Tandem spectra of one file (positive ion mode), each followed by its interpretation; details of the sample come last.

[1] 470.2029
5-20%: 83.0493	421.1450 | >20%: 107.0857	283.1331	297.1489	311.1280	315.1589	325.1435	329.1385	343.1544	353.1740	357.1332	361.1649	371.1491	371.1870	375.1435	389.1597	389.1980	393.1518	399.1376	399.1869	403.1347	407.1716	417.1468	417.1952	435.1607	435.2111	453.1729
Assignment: Ion C22H32NO10+, likely [M+NH4]+ of C22H28O10; structure open. Observed at 5.6 min.
Peaks: 407.1716 C21H27O8+ loss of CH5NO2 | 389.1597 C21H25O7+ loss of CH7NO3 | 375.1435 C20H23O7+ loss of C2H9NO3 | 371.1491 C21H23O6+ loss of CH9NO4 | 361.1649 C20H25O6+ | 357.1332 C20H21O6+ | 343.1544 C20H23O5+ | 329.1385 C19H21O5+ | 325.1435 C20H21O4+ | 315.1589 C19H23O4+ | 311.1280 C19H19O4+ | 297.1489 C19H21O3+ | 107.0857 C8H11+ | 83.0493 C5H7O+

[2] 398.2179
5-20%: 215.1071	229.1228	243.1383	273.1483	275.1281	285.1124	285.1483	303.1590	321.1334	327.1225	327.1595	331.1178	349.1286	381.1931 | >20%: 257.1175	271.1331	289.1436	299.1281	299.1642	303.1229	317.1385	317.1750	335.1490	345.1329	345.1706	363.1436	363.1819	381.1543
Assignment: Ion C20H32NO7+, likely [M+NH4]+ of C20H28O7; structure open. Observed at 5.6 min.
Peaks: 345.1706 C20H25O5+ loss of 2 H2O + NH3 | 335.1490 C18H23O6+ loss of C2H9NO | 327.1595 C20H23O4+ loss of H9NO3 | 321.1334 C17H21O6+ loss of C3H11NO | 317.1750 C19H25O4+ loss of CH7NO3 | 317.1385 C18H21O5+ loss of C2H11NO2 | 303.1590 C18H23O4+ loss of C2H9NO3 | 303.1229 C17H19O5+ loss of C3H13NO2 | 299.1642 C19H23O3+ loss of CH9NO4 | 299.1281 C18H19O4+ loss of C2H13NO3 | 289.1436 C17H21O4+ | 285.1483 C18H21O3+ | 285.1124 C17H17O4+ | 273.1483 C17H21O3+ | 271.1331 C17H19O3+ | 215.1071 C14H15O2+

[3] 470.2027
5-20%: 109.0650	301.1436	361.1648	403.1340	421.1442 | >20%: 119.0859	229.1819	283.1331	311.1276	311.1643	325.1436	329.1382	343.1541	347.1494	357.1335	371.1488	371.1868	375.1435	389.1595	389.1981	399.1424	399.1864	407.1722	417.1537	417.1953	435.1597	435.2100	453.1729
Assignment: Composition C22H32NO10+; not identified further. Observed at 5.7 min.
Peaks: 417.1537 C22H25O8+ loss of 2 H2O + NH3 | 389.1595 C21H25O7+ loss of CH7NO3 | 375.1435 C20H23O7+ loss of C2H9NO3 | 371.1488 C21H23O6+ loss of CH9NO4 | 361.1648 C20H25O6+ | 357.1335 C20H21O6+ | 347.1494 C19H23O6+ | 343.1541 C20H23O5+ | 329.1382 C19H21O5+ | 325.1436 C20H21O4+ | 311.1643 C20H23O3+ | 311.1276 C19H19O4+ | 301.1436 C18H21O4+ | 229.1819 C16H23N+• | 119.0859 C9H11+ | 109.0650 C7H9O+

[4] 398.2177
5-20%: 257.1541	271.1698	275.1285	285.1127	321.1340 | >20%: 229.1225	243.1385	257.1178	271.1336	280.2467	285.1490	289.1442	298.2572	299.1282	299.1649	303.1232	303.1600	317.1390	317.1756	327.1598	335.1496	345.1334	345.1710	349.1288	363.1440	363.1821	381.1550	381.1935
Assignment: Ion C20H32NO7+, likely [M+NH4]+ of C20H28O7; structure open. Observed at 5.7 min.
Peaks: 345.1710 C20H25O5+ loss of 2 H2O + NH3 | 335.1496 C18H23O6+ loss of C2H9NO | 327.1598 C20H23O4+ loss of H9NO3 | 321.1340 C17H21O6+ loss of C3H11NO | 317.1756 C19H25O4+ loss of CH7NO3 | 317.1390 C18H21O5+ loss of C2H11NO2 | 303.1600 C18H23O4+ loss of C2H9NO3 | 303.1232 C17H19O5+ loss of C3H13NO2 | 299.1649 C19H23O3+ loss of CH9NO4 | 299.1282 C18H19O4+ loss of C2H13NO3 | 289.1442 C17H21O4+ | 285.1490 C18H21O3+ | 285.1127 C17H17O4+ | 271.1698 C18H23O2+ | 271.1336 C17H19O3+ | 257.1541 C17H21O2+

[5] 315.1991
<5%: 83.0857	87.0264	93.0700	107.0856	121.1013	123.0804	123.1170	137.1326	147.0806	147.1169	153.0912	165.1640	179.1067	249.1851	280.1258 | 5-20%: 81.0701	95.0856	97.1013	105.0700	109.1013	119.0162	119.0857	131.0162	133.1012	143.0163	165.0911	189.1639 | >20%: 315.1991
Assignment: Tentative formulas, best first: C17H31O3S+, score 0.58. If C17H31O3S+: fragment formulas: 249.1851 C16H25O2+, 189.1639 C14H21+, 179.1067 C11H15O2+, 165.1640 C12H21+, 165.0911 C10H13O2+, 153.0912 C9H13O2+, 147.1169 C11H15+, 147.0806 C10H11O+, 143.0163 C6H7O2S+, 137.1326 C10H17+, 133.1012 C10H13+, 131.0162 C5H7O2S+, 123.1170 C9H15+, 123.0804 C8H11O+, 121.1013 C9H13+, 119.0857 C9H11+, 119.0162 C4H7O2S+, 109.1013 C8H13+, 107.0856 C8H11+, 105.0700 C8H9+, 97.1013 C7H13+, 95.0856 C7H11+, 93.0700 C7H9+, 87.0264 C4H7S+, 83.0857 C6H11+, 81.0701 C6H9+. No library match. Observed at 5.7 min.

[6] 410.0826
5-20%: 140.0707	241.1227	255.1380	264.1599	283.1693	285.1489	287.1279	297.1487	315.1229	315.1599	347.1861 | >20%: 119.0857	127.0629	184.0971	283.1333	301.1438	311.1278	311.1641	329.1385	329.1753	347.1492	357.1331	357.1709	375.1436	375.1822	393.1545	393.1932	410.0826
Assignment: Low-mass fragments fit 140.0707 C7H10NO2+, 119.0857 C9H11+. Formula: undetermined. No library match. Observed at 5.7 min.

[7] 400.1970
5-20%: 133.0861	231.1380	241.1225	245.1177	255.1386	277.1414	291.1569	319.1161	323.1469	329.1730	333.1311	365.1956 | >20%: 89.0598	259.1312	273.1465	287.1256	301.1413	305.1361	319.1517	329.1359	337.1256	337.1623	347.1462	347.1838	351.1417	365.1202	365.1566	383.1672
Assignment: Composition C19H30NO8+; not identified further. A better scan would help confirm this. Observed at 5.7 min.

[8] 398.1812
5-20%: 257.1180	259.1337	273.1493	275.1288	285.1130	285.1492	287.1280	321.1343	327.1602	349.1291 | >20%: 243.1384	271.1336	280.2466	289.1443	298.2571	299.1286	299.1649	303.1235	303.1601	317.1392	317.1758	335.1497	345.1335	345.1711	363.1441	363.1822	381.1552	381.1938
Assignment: Ion C19H28NO8+, likely [M+NH4]+ of C19H24O8; structure open. Observed at 5.7 min.
Peaks: 381.1552 C19H25O8+ loss of NH3 | 363.1441 C19H23O7+ loss of H2O + NH3 | 349.1291 C18H21O7+ loss of CH7NO | 345.1335 C19H21O6+ loss of 2 H2O + NH3 | 335.1497 C18H23O6+ loss of CH5NO2 | 321.1343 C17H21O6+ loss of C2H7NO2 | 317.1392 C18H21O5+ loss of CH7NO3 | 303.1601 C18H23O4+ loss of CH5NO4 | 303.1235 C17H19O5+ loss of C2H9NO3 | 299.1286 C18H19O4+ loss of CH9NO4 | 289.1443 C17H21O4+ | 287.1280 C17H19O4+ | 285.1492 C18H21O3+ | 285.1130 C17H17O4+ | 275.1288 C16H19O4+ | 273.1493 C17H21O3+ | 271.1336 C17H19O3+ | 259.1337 C16H19O3+ | 257.1180 C16H17O3+ | 243.1384 C16H19O2+

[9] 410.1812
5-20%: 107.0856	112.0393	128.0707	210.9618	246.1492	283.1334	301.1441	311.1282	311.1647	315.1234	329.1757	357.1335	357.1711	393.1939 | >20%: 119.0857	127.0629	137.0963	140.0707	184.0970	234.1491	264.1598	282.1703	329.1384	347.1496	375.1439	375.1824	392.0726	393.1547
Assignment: Ion formula probably C20H28NO8+. Observed at 5.8 min.
Peaks: 393.1547 C20H25O8+ loss of NH3 | 375.1439 C20H23O7+ loss of H2O + NH3 | 357.1335 C20H21O6+ loss of 2 H2O + NH3 | 347.1496 C19H23O6+ loss of CH5NO2 | 329.1384 C19H21O5+ loss of CH7NO3 | 315.1234 C18H19O5+ loss of C2H9NO3 | 311.1282 C19H19O4+ loss of CH9NO4 | 301.1441 C18H21O4+ | 283.1334 C18H19O3+ | 282.1703 C15H24NO4+ | 264.1598 C15H22NO3+ | 246.1492 C15H20NO2+ | 234.1491 C14H20NO2+ | 184.0970 C9H14NO3+ | 140.0707 C7H10NO2+ | 137.0963 C9H13O+ | 128.0707 C6H10NO2+ | 119.0857 C9H11+ | 112.0393 C5H6NO2+ | 107.0856 C8H11+

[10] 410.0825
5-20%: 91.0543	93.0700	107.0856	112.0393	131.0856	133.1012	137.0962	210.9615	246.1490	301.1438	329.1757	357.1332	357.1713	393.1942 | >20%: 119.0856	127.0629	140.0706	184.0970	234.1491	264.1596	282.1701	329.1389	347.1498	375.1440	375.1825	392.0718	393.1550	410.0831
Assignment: Neutral losses: H2O to 392.0718. Low-mass fragments fit 140.0706 C7H10NO2+, 137.0962 C9H13O+, 133.1012 C10H13+, 131.0856 C10H11+, 119.0856 C9H11+, 112.0393 C5H6NO2+, 107.0856 C8H11+, 93.0700 C7H9+, 91.0543 C7H7+. Formula: undetermined. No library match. Observed at 5.8 min.

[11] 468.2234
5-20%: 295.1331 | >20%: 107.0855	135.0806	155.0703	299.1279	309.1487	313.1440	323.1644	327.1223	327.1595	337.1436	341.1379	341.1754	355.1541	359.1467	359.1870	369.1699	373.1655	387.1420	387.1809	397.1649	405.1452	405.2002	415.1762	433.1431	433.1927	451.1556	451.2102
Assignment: Composition C23H34NO9+; not identified further. Observed at 5.8 min.
Peaks: 415.1762 C23H27O7+ loss of 2 H2O + NH3 | 405.2002 C18H31NO9+• | 397.1649 C23H25O6+ loss of H9NO3 | 387.1809 C22H27O6+ loss of CH7NO3 | 373.1655 C21H25O6+ loss of C2H9NO3 | 369.1699 C22H25O5+ loss of CH9NO4 | 355.1541 C21H23O5+ | 341.1754 C21H25O4+ | 341.1379 C20H21O5+ | 337.1436 C21H21O4+ | 327.1595 C20H23O4+ | 323.1644 C21H23O3+ | 309.1487 C20H21O3+ | 155.0703 C8H11O3+ | 135.0806 C9H11O+ | 107.0855 C8H11+

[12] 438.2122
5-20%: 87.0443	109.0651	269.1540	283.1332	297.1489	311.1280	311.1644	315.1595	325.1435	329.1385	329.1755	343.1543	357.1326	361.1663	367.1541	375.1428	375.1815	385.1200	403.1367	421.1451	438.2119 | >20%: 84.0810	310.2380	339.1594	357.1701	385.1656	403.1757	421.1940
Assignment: Composition C22H32NO8+; not identified further. Observed at 5.9 min.
Peaks: 438.2119 precursor | 403.1757 C22H27O7+ loss of H2O + NH3 | 385.1656 C22H25O6+ loss of 2 H2O + NH3 | 375.1815 C21H27O6+ loss of CH5NO2 | 367.1541 C22H23O5+ loss of H9NO3 | 357.1701 C21H25O5+ loss of CH7NO3 | 357.1326 C20H21O6+ loss of C2H11NO2 | 343.1543 C20H23O5+ loss of C2H9NO3 | 339.1594 C21H23O4+ loss of CH9NO4 | 329.1755 C20H25O4+ | 329.1385 C19H21O5+ | 325.1435 C20H21O4+ | 315.1595 C19H23O4+ | 311.1644 C20H23O3+ | 311.1280 C19H19O4+ | 297.1489 C19H21O3+ | 269.1540 C18H21O2+ | 109.0651 C7H9O+ | 87.0443 C4H7O2+

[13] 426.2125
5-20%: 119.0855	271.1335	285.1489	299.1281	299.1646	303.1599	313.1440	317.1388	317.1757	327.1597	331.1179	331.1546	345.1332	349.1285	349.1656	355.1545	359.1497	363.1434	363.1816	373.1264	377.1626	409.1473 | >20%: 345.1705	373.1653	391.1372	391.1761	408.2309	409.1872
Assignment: Ion C21H32NO8+, likely [M+NH4]+ of C21H28O8; structure open. Observed at 6.0 min.
Peaks: 409.1872 C21H29O8+ loss of NH3 | 391.1761 C21H27O7+ loss of H2O + NH3 | 373.1653 C21H25O6+ loss of 2 H2O + NH3 | 363.1816 C20H27O6+ loss of CH5NO2 | 363.1434 C19H23O7+ loss of C2H9NO | 359.1497 C20H23O6+ loss of CH9NO2 | 355.1545 C21H23O5+ loss of H9NO3 | 349.1656 C19H25O6+ loss of C2H7NO2 | 349.1285 C18H21O7+ loss of C3H11NO | 345.1705 C20H25O5+ loss of CH7NO3 | 345.1332 C19H21O6+ loss of C2H11NO2 | 331.1546 C19H23O5+ loss of C2H9NO3 | 331.1179 C18H19O6+ loss of C3H13NO2 | 327.1597 C20H23O4+ loss of CH9NO4 | 317.1757 C19H25O4+ | 317.1388 C18H21O5+ | 313.1440 C19H21O4+ | 303.1599 C18H23O4+ | 299.1646 C19H23O3+ | 299.1281 C18H19O4+ | 285.1489 C18H21O3+ | 119.0855 C9H11+

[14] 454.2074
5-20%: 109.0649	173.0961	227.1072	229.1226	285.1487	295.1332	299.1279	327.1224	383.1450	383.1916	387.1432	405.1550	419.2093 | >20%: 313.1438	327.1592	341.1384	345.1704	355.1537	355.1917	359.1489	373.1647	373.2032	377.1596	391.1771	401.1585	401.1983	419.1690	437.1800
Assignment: Ion C22H32NO9+, likely [M+NH4]+ of C22H28O9; structure open. Observed at 6.0 min.
Peaks: 437.1800 C22H29O9+ loss of NH3 | 405.1550 C21H25O8+ loss of CH7NO | 387.1432 C21H23O7+ loss of CH9NO2 | 377.1596 C20H25O7+ loss of C2H7NO2 | 373.1647 C21H25O6+ loss of CH7NO3 | 359.1489 C20H23O6+ loss of C2H9NO3 | 355.1537 C21H23O5+ loss of CH9NO4 | 345.1704 C20H25O5+ | 341.1384 C20H21O5+ | 327.1592 C20H23O4+ | 327.1224 C19H19O5+ | 313.1438 C19H21O4+ | 295.1332 C19H19O3+ | 285.1487 C18H21O3+ | 229.1226 C15H17O2+ | 227.1072 C15H15O2+ | 173.0961 C12H13O+ | 109.0649 C7H9O+

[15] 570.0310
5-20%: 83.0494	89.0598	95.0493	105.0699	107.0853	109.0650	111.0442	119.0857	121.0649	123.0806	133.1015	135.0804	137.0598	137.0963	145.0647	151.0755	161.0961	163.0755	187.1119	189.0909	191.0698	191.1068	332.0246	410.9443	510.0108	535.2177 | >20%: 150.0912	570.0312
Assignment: Neutral losses: C2H4O2 to 510.0108. Low-mass fragments fit 151.0755 C9H11O2+, 150.0912 C9H12NO+, 137.0963 C9H13O+, 137.0598 C8H9O2+, 135.0804 C9H11O+, 133.1015 C10H13+, 123.0806 C8H11O+, 121.0649 C8H9O+, 119.0857 C9H11+, 111.0442 C6H7O2+, 109.0650 C7H9O+, 107.0853 C8H11+, 105.0699 C8H9+, 95.0493 C6H7O+, 89.0598 C4H9O2+, 83.0494 C5H7O+. Formula: undetermined. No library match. Observed at 6.0 min.

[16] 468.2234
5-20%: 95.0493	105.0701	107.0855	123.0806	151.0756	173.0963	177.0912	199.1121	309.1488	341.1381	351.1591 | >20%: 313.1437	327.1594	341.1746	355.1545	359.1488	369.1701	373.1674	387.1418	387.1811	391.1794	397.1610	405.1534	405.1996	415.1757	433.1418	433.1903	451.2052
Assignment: Composition C23H34NO9+; not identified further. Observed at 6.0 min.
Peaks: 415.1757 C23H27O7+ loss of 2 H2O + NH3 | 405.1996 C18H31NO9+• | 387.1811 C22H27O6+ loss of CH7NO3 | 369.1701 C22H25O5+ loss of CH9NO4 | 359.1488 C20H23O6+ | 355.1545 C21H23O5+ | 351.1591 C22H23O4+ | 341.1746 C21H25O4+ | 341.1381 C20H21O5+ | 327.1594 C20H23O4+ | 309.1488 C20H21O3+ | 199.1121 C14H15O+ | 177.0912 C11H13O2+ | 173.0963 C12H13O+ | 151.0756 C9H11O2+ | 123.0806 C8H11O+ | 107.0855 C8H11+ | 105.0701 C8H9+ | 95.0493 C6H7O+

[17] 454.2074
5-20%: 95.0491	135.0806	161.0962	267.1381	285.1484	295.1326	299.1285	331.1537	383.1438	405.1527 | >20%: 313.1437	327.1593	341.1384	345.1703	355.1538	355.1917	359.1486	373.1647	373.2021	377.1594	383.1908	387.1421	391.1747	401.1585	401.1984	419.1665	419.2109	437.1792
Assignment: Ion C22H32NO9+, likely [M+NH4]+ of C22H28O9; structure open. Observed at 6.1 min.
Peaks: 391.1747 C21H27O7+ loss of CH5NO2 | 377.1594 C20H25O7+ loss of C2H7NO2 | 373.1647 C21H25O6+ loss of CH7NO3 | 359.1486 C20H23O6+ loss of C2H9NO3 | 355.1538 C21H23O5+ loss of CH9NO4 | 345.1703 C20H25O5+ | 341.1384 C20H21O5+ | 331.1537 C19H23O5+ | 327.1593 C20H23O4+ | 313.1437 C19H21O4+ | 295.1326 C19H19O3+ | 285.1484 C18H21O3+ | 161.0962 C11H13O+ | 135.0806 C9H11O+ | 95.0491 C6H7O+

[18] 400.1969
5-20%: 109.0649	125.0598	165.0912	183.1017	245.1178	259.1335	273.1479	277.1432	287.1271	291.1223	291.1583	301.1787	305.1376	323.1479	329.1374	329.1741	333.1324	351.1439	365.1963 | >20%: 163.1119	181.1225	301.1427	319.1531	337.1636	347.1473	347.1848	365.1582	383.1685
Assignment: Ion C19H30NO8+, likely [M+NH4]+ of C19H26O8; structure open. Observed at 6.1 min.

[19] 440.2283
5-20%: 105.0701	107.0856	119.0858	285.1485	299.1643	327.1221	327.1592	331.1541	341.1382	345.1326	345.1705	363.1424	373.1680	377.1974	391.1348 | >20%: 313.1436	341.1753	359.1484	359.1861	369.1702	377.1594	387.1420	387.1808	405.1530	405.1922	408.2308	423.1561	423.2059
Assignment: Ion C22H34NO8+, likely [M+NH4]+ of C22H30O8; structure open. Observed at 6.1 min.
Peaks: 405.1922 C22H29O7+ loss of H2O + NH3 | 387.1808 C22H27O6+ loss of 2 H2O + NH3 | 377.1974 C21H29O6+ loss of CH5NO2 | 377.1594 C20H25O7+ loss of C2H9NO | 369.1702 C22H25O5+ loss of H9NO3 | 359.1861 C21H27O5+ loss of CH7NO3 | 359.1484 C20H23O6+ loss of C2H11NO2 | 345.1705 C20H25O5+ loss of C2H9NO3 | 341.1753 C21H25O4+ loss of CH9NO4 | 341.1382 C20H21O5+ loss of C2H13NO3 | 331.1541 C19H23O5+ | 327.1592 C20H23O4+ | 327.1221 C19H19O5+ | 313.1436 C19H21O4+ | 299.1643 C19H23O3+ | 119.0858 C9H11+ | 107.0856 C8H11+ | 105.0701 C8H9+

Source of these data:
Source given for the study: Ocean Environmental Samples
Instrument: Q Exactive
Method: Q Exactive LC-MS
Study: 220420 PlumesBlooms EnvMetabOrbi
